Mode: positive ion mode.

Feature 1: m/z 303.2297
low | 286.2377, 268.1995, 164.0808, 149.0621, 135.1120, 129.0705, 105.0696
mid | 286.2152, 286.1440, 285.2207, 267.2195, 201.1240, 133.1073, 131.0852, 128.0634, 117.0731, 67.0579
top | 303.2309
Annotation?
Ion formula C20H31O2+; adduct and structure open. RT 52 s.

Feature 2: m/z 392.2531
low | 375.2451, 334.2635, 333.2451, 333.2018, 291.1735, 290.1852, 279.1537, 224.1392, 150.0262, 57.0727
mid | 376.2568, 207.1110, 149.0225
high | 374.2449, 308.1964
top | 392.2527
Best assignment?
Ion C21H34N3O4+, likely [M+H]+ of C21H33N3O4; structure open. Confidence 0.81. RT 47 s.
Chance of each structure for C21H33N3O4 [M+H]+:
CC(C)(C)C(=O)Nc1cc(NC(=O)C(C)(C)C)c(O)c(NC(=O)C(C)(C)C)c1 (in silico): 0.20
other: 0.80
Fragment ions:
149.0225: C8H5O3+
224.1392: C11H18N3O2+
308.1964: C16H26N3O3+ (loss of C5H8O)
374.2449: C21H32N3O3+ (loss of H2O)
392.2527: precursor

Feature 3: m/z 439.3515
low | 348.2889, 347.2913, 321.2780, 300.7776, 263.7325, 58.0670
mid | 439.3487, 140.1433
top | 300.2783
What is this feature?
Tentative formulas, best first: C25H47N2O4+ (score 0.81, explains 79%). The first would be C25H46N2O4 as [M+H]+. Under C25H47N2O4+: peaks explained: 348.2889 C22H38NO2+, 321.2780 C21H37O2+, 140.1433 C9H18N+. RT 50 s.

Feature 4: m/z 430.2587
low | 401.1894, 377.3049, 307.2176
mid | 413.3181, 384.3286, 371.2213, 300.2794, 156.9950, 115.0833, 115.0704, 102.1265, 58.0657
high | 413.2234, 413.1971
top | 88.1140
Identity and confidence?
Small ions: 102.1265 C6H16N+, 58.0657 C3H8N+. RT 61 s.

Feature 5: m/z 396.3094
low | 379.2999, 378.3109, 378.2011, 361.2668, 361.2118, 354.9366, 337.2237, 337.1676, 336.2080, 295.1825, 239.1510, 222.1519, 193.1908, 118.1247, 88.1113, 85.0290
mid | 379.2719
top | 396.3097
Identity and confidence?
Ion formula probably C23H42NO4+. RT 58 s.

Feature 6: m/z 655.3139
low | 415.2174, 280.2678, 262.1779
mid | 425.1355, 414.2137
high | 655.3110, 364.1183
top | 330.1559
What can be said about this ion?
Tentative formulas, best first: C40H44N2NaO5+ (score 0.28, explains 94%). RT 32 s.

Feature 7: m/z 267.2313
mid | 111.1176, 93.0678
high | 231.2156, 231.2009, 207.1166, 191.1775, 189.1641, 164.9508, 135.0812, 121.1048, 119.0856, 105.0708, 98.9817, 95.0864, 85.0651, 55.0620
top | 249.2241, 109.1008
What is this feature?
Small ions: 111.1176 C8H15+, 109.1008 C8H13+, 95.0864 C7H11+. RT 59 s.

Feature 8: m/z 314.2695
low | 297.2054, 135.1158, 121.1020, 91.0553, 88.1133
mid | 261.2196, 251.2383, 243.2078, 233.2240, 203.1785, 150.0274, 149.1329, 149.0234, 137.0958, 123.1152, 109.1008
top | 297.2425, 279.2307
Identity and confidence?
Ion C18H36NO3+, likely [M+NH4]+ of C18H32O3; structure open. Confidence 0.87. RT 49 s.
Fragment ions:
91.0553: C7H7+
109.1008: C8H13+
121.1020: C9H13+
137.0958: C9H13O+
149.1329: C11H17+
203.1785: C15H23+
251.2383: C17H31O+ (loss of CH5NO2)
261.2196: C18H29O+ (loss of 2 H2O + NH3)
279.2307: C18H31O2+ (loss of H2O + NH3)
297.2425: C18H33O3+ (loss of NH3)

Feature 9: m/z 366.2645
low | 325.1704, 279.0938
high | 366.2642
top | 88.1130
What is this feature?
Ion formula probably C21H36NO4+. A better scan would help confirm this. Confidence 0.77. RT 46 s.
Fragment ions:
88.1130: C5H14N+
366.2642: precursor

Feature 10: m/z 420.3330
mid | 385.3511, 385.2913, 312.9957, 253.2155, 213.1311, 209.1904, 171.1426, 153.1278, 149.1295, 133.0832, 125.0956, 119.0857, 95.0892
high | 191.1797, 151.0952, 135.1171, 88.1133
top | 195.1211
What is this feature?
Ion C22H46NO6+, likely [M+NH4]+ of C22H42O6; structure open. Confidence 0.81. RT 53 s.
Fragment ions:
119.0857: C9H11+
125.0956: C8H13O+
135.1171: C10H15+
151.0952: C6H15O4+
153.1278: C10H17O+
191.1797: C14H23+
195.1211: C8H19O5+
209.1904: C14H25O+

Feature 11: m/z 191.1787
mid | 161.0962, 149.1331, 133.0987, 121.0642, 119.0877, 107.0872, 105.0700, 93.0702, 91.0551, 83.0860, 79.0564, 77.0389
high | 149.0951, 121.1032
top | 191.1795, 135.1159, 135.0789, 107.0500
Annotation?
Ion formula C14H23+; adduct and structure open. A better scan would help confirm this. RT 54 s.

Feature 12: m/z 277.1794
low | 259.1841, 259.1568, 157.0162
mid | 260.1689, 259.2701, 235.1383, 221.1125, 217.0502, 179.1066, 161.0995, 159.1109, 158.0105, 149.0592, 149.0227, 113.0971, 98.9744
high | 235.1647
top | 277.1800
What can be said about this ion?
Ion formula probably C17H25O3+. RT 59 s.

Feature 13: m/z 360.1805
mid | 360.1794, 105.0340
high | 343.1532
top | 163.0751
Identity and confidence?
Tentatively Di(propylene glycol) dibenzoate, CC(COCC(C)OC(=O)c1ccccc1)OC(=O)c1ccccc1 or a related isomer (C20H22O5, [M+NH4]+). Confidence 0.58. RT 57 s.
Chance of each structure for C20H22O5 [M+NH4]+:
Di(propylene glycol) dibenzoate, CC(COCC(C)OC(=O)c1ccccc1)OC(=O)c1ccccc1: 0.40
3-(3-benzoyloxypropoxy)propyl benzoate, O=C(OCCCOCCCOC(=O)c1ccccc1)c1ccccc1: 0.08
2-(2-benzoyloxypropoxy)propyl benzoate, CC(COC(=O)c1ccccc1)OCC(C)OC(=O)c1ccccc1: 0.04
2-(1-benzoyloxypropan-2-yloxy)propyl benzoate, CC(COC(=O)c1ccccc1)OC(C)COC(=O)c1ccccc1: 0.03
other: 0.45
Fragment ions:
105.0340: C7H5O+
163.0751: C10H11O2+
343.1532: C20H23O5+ (loss of NH3)
360.1794: precursor

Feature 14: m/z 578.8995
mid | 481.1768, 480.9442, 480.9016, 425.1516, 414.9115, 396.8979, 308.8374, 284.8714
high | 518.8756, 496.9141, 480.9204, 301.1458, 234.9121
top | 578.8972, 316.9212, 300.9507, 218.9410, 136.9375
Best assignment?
Likely inorganic or metal-containing ion. A better scan would help confirm this. Confidence 0.76. RT 30 s.

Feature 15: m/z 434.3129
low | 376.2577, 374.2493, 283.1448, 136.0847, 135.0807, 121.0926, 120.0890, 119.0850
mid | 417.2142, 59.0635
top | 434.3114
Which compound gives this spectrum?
Ion formula probably C23H40N5O3+. Another ion of the same compound would help confirm this. RT 37 s.

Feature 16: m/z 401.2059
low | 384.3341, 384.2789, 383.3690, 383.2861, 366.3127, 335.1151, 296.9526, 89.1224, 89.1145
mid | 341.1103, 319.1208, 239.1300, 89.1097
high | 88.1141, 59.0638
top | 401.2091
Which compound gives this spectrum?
Ion formula probably C22H29N2O5+. Another ion of the same compound would help confirm this. RT 60 s.

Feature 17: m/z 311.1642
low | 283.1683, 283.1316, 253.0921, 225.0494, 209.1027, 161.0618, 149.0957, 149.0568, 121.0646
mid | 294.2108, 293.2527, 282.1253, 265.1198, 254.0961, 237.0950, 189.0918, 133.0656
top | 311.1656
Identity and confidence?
Ion formula probably C20H23O3+. A better scan would help confirm this. RT 60 s.

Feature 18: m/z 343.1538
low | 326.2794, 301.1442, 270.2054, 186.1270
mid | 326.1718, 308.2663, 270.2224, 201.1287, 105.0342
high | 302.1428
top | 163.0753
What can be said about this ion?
[M+H]+ of C20H22O5; probably Di(propylene glycol) dibenzoate, CC(COCC(C)OC(=O)c1ccccc1)OC(=O)c1ccccc1 or a near isomer. A better scan would help confirm this. Confidence 0.71. RT 60 s.
Chance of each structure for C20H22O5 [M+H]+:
Di(propylene glycol) dibenzoate, CC(COCC(C)OC(=O)c1ccccc1)OC(=O)c1ccccc1: 0.42
2-(2-benzoyloxypropoxy)propyl benzoate, CC(COC(=O)c1ccccc1)OCC(C)OC(=O)c1ccccc1: 0.06
3-(3-benzoyloxypropoxy)propyl benzoate, O=C(OCCCOCCCOC(=O)c1ccccc1)c1ccccc1: 0.05
other: 0.47
Fragment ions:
105.0342: C7H5O+
163.0753: C10H11O2+
201.1287: C14H17O+
301.1442: C18H21O4+ (loss of C2H2O)

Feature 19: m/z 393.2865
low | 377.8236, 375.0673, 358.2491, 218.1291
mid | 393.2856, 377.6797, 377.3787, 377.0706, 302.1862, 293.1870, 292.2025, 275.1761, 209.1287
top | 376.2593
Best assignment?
Tentatively CC(C)(C)C(=O)Nc1cc(NC(=O)C(C)(C)C)cc(NC(=O)C(C)(C)C)c1 (C21H33N3O3, [M+NH4]+). Likely class: Benzene and substituted derivatives. Confidence 0.63. RT 34 s.
Chance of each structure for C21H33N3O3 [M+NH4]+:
CC(C)(C)C(=O)Nc1cc(NC(=O)C(C)(C)C)cc(NC(=O)C(C)(C)C)c1: 0.63
N-[3,5-bis(2-methylbutanoylamino)phenyl]-2-methylbutanamide, CCC(C)C(=O)Nc1cc(NC(=O)C(C)CC)cc(NC(=O)C(C)CC)c1: 0.05
other: 0.32
Fragment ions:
209.1287: C11H17N2O2+
275.1761: C16H23N2O2+
292.2025: C16H26N3O2+
293.1870: C16H25N2O3+
302.1862: C19H26O3+•
358.2491: C21H32N3O2+ (loss of H2O + NH3)
376.2593: C21H34N3O3+ (loss of NH3)
393.2856: precursor

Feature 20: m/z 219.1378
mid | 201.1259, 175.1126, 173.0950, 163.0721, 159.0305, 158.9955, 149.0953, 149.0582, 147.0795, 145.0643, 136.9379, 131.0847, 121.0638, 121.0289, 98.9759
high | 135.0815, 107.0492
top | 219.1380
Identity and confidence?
Ion C14H19O2+, likely [M+H]+ of C14H18O2; structure open. Confidence 0.88. RT 43 s.
Fragment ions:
107.0492: C7H7O+
121.0289: C7H5O2+ (loss of C7H14)
121.0638: C8H9O+ (loss of C6H10O)
131.0847: C10H11+ (loss of C4H8O2)
145.0643: C10H9O+ (loss of C4H10O)
147.0795: C10H11O+ (loss of C4H8O)
149.0953: C10H13O+ (loss of C4H6O)
173.0950: C12H13O+ (loss of C2H6O)
175.1126: C12H15O+ (loss of C2H4O)
201.1259: C14H17O+ (loss of H2O)
219.1380: precursor

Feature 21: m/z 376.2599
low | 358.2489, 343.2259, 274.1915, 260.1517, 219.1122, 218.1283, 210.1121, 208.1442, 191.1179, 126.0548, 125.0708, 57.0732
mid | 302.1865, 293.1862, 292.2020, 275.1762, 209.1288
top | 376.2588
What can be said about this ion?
Tentatively CC(C)(C)C(=O)Nc1cc(NC(=O)C(C)(C)C)cc(NC(=O)C(C)(C)C)c1 (C21H33N3O3, [M+H]+). Likely class: Benzene and substituted derivatives. Confidence 0.70. RT 34 s.
Chance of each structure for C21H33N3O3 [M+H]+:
CC(C)(C)C(=O)Nc1cc(NC(=O)C(C)(C)C)cc(NC(=O)C(C)(C)C)c1: 0.70
other: 0.30
Fragment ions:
125.0708: C6H9N2O+
126.0548: C6H8NO2+
191.1179: C11H15N2O+
208.1442: C11H18N3O+
209.1288: C11H17N2O2+
210.1121: C11H16NO3+
218.1283: C12H16N3O+
219.1122: C12H15N2O2+
275.1762: C16H23N2O2+
292.2020: C16H26N3O2+ (loss of C5H8O)
293.1862: C16H25N2O3+ (loss of C5H9N)
302.1865: C17H24N3O2+ (loss of C4H10O)
358.2489: C21H32N3O2+ (loss of H2O)
376.2588: precursor

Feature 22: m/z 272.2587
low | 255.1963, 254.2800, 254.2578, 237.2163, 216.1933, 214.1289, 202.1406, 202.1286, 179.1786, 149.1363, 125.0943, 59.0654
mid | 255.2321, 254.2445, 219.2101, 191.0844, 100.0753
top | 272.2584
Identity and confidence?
Ion C16H34NO2+, likely [M+H]+ of C16H33NO2; structure open. RT 59 s.

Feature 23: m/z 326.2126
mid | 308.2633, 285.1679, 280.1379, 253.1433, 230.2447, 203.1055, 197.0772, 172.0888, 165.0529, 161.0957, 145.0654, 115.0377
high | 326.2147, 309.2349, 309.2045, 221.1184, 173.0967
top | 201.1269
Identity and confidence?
Unknown. RT 57 s.

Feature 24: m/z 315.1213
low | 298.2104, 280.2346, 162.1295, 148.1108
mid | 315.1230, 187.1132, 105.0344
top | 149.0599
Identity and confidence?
Tentatively Diethylene glycol dibenzoate, O=C(OCCOCCOC(=O)c1ccccc1)c1ccccc1 (C18H18O5, [M+H]+). A better scan would help confirm this. Confidence 0.53. RT 41 s.
Chance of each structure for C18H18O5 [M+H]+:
Diethylene glycol dibenzoate, O=C(OCCOCCOC(=O)c1ccccc1)c1ccccc1: 0.53
other: 0.47
Fragment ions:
105.0344: C7H5O+
149.0599: C9H9O2+
315.1230: precursor

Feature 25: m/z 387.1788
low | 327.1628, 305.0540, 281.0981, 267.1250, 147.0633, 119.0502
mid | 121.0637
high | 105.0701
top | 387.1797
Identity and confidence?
Ion C22H27O6+, likely [M+H]+ of C22H26O6; structure open. Confidence 0.88. RT 29 s.
Chance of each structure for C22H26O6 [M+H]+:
Cc1ccc(C2OC3COC(c4ccc(C)cc4)OC3C(C(O)CO)O2)cc1: 0.51
Cc1ccc(C2OCC(C3OC(c4ccc(C)cc4)OC3C(O)CO)O2)cc1: 0.05
Cc1ccc(C2OCC(C(O)C(O)C3COC(c4ccc(C)cc4)O3)O2)cc1: 0.04
other: 0.40
Fragment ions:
105.0701: C8H9+
121.0637: C8H9O+
387.1797: precursor

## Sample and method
Sample origin: Mus musculus
Study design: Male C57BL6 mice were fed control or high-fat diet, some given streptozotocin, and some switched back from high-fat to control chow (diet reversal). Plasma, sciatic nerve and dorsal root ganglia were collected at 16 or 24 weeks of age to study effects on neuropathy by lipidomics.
Strain: C57BL/6
Treatment: high-fat diet plus streptozotocin
Material: dorsal root ganglia
Time: 16 weeks of age
Data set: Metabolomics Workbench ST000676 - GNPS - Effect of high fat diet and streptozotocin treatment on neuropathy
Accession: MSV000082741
